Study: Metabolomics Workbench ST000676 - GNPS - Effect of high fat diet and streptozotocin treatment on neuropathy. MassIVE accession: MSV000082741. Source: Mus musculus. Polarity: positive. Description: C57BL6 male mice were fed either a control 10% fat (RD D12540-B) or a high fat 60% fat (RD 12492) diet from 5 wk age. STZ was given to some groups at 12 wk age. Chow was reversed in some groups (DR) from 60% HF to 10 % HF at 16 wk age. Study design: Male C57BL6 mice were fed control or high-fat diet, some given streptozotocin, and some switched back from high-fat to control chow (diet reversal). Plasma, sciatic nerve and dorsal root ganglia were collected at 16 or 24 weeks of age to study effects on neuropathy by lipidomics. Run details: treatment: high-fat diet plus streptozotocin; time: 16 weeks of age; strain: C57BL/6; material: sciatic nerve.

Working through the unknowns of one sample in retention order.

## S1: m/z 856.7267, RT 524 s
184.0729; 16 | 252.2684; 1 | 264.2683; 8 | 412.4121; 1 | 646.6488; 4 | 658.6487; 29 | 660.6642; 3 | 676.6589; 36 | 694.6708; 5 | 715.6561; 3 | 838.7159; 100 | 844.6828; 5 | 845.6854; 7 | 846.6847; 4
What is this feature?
Mass differences fit H2O to 838.7159, C6H12O6 to 676.6589. A weak lead: HexCer 44:1;O3, C50H97NO9, [M+H]+. Confidence 0.50.

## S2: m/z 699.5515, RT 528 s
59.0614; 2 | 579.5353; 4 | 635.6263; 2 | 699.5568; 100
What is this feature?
Tentative composition C42H76NaO6+.

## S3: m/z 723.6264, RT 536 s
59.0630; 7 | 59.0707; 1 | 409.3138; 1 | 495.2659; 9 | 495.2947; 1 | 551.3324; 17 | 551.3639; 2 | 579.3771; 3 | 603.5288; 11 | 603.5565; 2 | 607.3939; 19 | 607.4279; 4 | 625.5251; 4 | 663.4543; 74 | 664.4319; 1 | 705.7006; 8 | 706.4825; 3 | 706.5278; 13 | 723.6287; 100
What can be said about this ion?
Tentative composition C43H83N2O6+. This ion alone may not settle the call.

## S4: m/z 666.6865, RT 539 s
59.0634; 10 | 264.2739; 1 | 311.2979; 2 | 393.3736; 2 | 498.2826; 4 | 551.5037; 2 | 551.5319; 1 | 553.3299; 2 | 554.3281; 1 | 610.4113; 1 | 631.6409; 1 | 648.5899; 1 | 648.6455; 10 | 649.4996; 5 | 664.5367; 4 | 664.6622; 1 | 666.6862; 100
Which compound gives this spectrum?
Reads as inorganic or metal-containing ion. This scan alone may not settle the call. Confidence 0.75.

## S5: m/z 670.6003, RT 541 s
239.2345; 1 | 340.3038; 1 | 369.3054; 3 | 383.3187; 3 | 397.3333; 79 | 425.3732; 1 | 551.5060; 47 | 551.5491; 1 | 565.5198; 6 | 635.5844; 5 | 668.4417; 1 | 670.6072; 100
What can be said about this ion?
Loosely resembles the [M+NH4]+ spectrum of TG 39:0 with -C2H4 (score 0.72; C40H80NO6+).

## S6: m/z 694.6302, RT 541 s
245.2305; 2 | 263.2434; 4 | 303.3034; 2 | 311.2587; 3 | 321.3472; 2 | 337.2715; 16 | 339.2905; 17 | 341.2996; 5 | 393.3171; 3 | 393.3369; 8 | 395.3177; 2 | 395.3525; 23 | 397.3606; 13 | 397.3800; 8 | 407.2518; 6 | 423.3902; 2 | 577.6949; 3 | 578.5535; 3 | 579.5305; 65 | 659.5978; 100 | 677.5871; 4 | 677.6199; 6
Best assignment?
C43H84NO5+; most likely C43H80O5 as [M+NH4]+. No structure assigned. Confidence 0.87.

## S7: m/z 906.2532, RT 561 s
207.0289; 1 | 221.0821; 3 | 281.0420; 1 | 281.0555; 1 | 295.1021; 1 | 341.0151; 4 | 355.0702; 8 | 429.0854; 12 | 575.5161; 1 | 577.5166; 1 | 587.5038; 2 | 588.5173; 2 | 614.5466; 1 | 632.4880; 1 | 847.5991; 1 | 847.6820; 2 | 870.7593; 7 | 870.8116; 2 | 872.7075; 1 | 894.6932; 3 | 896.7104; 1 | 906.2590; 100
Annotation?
Reads as siloxane background ion. This scan alone may not settle the call. Confidence 0.93.

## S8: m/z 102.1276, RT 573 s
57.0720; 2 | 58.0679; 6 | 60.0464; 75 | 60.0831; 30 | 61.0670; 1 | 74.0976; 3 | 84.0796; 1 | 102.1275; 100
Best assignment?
Tentative composition C6H16N+.
